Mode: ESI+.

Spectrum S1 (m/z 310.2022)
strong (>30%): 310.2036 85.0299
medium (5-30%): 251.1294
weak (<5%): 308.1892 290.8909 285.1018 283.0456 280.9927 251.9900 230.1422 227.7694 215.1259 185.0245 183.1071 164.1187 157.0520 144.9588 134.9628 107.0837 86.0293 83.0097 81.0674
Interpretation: Likely formula C17H27NO4 ([M+H]+, ion C17H28NO4+). Likely class: Fatty Acyls. Observed at 3.4 min.
Assigned peaks: 85.0299 C4H5O2+; 251.1294 C14H19O4+; 310.2036 precursor

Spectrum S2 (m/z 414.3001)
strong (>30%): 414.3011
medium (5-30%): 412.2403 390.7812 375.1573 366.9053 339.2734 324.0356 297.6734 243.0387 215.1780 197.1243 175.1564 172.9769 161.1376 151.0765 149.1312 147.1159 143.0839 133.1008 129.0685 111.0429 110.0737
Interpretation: Composition C26H40NO3+; not identified further. A better scan would help confirm this. Observed at 4.1 min.

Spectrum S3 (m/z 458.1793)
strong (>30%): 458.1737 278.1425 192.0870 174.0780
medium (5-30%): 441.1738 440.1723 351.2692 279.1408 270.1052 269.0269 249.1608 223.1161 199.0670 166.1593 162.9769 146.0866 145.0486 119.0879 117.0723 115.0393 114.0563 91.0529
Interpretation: By mass alone: 115.0393 C5H7O3+, 114.0563 C5H8NO2+. Observed at 4.2 min.

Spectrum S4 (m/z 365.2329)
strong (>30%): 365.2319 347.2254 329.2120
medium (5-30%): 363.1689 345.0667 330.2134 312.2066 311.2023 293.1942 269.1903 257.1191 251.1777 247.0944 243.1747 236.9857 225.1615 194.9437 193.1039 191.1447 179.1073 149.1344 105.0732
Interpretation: [M+H]+ of C21H32O5; best candidate, uncertain: Tetrahydrocortisone, CC12CCC(O)CC1CCC1C2C(=O)CC2(C)C1CCC2(O)C(=O)CO. Observed at 3.6 min.
Candidates for C21H32O5 [M+H]+, with the chance of each: Tetrahydrocortisone, CC12CCC(O)CC1CCC1C2C(=O)CC2(C)C1CCC2(O)C(=O)CO (58%); other (42%)
Assigned peaks: 149.1344 C11H17+; 179.1073 C11H15O2+; 191.1447 C13H19O+; 243.1747 C17H23O+; 269.1903 C19H25O+; 311.2023 C21H27O2+; 329.2120 C21H29O3+; 347.2254 C21H31O4+; 365.2319 precursor

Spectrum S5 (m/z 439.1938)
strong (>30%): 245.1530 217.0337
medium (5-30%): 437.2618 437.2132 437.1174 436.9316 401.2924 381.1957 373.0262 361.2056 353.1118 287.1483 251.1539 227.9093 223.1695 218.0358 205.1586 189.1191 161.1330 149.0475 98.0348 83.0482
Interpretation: Best ion formula, uncertain: C20H32NaO9+. A better scan would help confirm this. Much of the strong signal is not assigned to this ion. Observed at 4.1 min.

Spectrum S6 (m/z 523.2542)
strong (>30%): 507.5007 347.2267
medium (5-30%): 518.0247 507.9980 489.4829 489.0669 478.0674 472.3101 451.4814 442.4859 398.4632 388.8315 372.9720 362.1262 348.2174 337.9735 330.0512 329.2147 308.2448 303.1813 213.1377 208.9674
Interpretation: Best ion formula, uncertain: C27H39O10+. This ion alone may not settle the call. Much of the strong signal is not assigned to this ion. Observed at 3.6 min.

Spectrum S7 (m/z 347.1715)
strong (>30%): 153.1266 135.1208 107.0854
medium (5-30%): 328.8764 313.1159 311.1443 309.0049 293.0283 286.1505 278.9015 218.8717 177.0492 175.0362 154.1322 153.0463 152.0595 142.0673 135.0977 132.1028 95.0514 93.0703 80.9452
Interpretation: Best ion formula, uncertain: C16H27O8+. Much of the strong signal is not assigned to this ion. Observed at 2.9 min.

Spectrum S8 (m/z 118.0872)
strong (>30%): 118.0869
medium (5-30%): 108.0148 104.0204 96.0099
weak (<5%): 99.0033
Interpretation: Best ion formula, uncertain: C5H12NO2+. Observed at 3.0 min.

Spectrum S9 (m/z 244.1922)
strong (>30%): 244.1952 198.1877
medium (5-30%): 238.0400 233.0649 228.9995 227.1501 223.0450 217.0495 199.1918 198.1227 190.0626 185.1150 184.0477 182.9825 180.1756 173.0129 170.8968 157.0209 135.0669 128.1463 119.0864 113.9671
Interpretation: Best ion formula, uncertain: C13H26NO3+. Observed at 3.0 min.

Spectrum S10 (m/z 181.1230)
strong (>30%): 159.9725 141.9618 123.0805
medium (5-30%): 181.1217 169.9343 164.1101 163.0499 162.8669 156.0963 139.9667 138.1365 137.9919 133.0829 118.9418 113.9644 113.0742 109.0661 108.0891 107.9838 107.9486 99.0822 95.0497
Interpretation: Best ion formula, uncertain: C11H17O2+. Much of the strong signal is not assigned to this ion. Observed at 3.5 min.

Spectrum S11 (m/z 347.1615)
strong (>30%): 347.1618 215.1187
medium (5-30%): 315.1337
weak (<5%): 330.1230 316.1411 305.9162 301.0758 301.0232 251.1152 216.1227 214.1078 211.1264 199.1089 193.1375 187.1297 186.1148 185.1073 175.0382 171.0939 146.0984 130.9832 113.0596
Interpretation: Best ion formula, uncertain: C18H23N2O5+. Observed at 3.5 min.
Assigned peaks: 113.0596 C6H9O2+; 175.0382 C10H7O3+; 185.1073 C12H13N2+; 186.1148 C9H16NO3+; 199.1089 C9H15N2O3+; 214.1078 C10H16NO4+; 215.1187 C13H15N2O+; 315.1337 C17H19N2O4+; 347.1618 precursor

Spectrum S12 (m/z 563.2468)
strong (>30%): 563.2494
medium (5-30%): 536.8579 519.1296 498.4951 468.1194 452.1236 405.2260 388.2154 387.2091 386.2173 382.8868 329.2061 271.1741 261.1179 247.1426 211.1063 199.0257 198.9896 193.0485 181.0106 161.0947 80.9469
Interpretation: Best ion formula, uncertain: C27H40NaO11+. A better scan would help confirm this. Observed at 3.6 min.

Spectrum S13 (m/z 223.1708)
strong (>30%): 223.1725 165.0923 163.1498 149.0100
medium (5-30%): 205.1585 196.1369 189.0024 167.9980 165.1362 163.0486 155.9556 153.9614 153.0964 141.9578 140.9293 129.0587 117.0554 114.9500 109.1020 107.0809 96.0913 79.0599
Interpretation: Mass differences fit C2H4O2 to 163.1498. By mass alone: 163.1498 C12H19+, 109.1020 C8H13+. Observed at 4.0 min.

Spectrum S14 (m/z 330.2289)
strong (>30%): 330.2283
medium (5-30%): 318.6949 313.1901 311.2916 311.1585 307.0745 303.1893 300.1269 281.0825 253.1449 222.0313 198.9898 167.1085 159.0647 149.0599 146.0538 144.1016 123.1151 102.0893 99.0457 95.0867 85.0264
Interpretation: Best ion formula, uncertain: C17H32NO5+. A better scan would help confirm this. Observed at 3.0 min.

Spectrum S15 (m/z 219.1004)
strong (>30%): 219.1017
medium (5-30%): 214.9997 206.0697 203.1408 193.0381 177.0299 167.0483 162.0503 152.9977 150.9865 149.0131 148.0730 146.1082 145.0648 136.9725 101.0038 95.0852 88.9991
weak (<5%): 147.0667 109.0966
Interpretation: Best ion formula, uncertain: C13H15O3+. A better scan would help confirm this. Observed at 4.1 min.

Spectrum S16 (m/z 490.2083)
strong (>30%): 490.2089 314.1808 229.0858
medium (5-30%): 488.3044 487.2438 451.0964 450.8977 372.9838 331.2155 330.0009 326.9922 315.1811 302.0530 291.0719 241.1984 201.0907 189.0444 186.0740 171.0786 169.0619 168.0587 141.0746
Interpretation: Best ion formula, uncertain: C25H32NO9+. A better scan would help confirm this. Observed at 4.2 min.

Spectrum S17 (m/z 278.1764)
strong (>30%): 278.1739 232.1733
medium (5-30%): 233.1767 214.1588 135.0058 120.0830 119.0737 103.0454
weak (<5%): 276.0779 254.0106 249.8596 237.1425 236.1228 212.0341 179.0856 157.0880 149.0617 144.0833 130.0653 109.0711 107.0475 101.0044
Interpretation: Composition C16H24NO3+; not identified further. Observed at 3.4 min.

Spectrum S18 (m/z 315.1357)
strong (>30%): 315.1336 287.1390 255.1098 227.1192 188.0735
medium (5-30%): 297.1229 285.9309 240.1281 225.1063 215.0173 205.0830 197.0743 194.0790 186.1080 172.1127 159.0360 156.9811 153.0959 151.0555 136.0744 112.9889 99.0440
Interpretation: Best ion formula, uncertain: C17H19N2O4+. Observed at 3.6 min.

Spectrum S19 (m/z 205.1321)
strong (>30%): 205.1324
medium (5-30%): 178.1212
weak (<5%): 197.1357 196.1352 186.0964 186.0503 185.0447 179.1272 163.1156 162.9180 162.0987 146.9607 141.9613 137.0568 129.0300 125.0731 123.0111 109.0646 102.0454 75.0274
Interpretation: Composition C10H18N2NaO+; not identified further. A better scan would help confirm this. Observed at 3.1 min.
Assigned peaks: 109.0646 C7H9O+; 178.1212 C9H17NNaO+; 205.1324 precursor

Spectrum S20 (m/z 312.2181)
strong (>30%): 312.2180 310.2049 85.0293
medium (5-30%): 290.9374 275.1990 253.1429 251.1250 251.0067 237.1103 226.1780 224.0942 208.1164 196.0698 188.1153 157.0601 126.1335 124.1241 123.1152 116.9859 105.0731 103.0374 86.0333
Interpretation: Best ion formula, uncertain: C17H30NO4+. Observed at 3.4 min.

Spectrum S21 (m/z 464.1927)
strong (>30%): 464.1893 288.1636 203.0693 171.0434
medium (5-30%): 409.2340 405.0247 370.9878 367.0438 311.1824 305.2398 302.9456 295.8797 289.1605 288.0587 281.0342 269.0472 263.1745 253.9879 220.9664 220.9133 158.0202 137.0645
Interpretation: Best ion formula, uncertain: C23H30NO9+. Observed at 3.6 min.

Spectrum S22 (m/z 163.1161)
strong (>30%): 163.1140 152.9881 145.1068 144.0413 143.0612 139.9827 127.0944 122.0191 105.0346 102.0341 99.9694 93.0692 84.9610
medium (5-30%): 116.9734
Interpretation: Mass differences fit H2O to 145.1068, 2 H2O to 127.0944. Observed at 3.6 min.

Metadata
Sample origin: Homo sapiens
Mass spectrometer: maXis 4G
Preparation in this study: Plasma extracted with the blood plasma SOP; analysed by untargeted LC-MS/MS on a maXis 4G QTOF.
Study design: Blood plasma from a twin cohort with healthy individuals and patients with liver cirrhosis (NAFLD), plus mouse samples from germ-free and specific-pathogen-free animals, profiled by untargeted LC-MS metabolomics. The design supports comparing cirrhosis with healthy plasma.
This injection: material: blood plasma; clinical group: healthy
Study: Nobel twin study blood plasma
Accession: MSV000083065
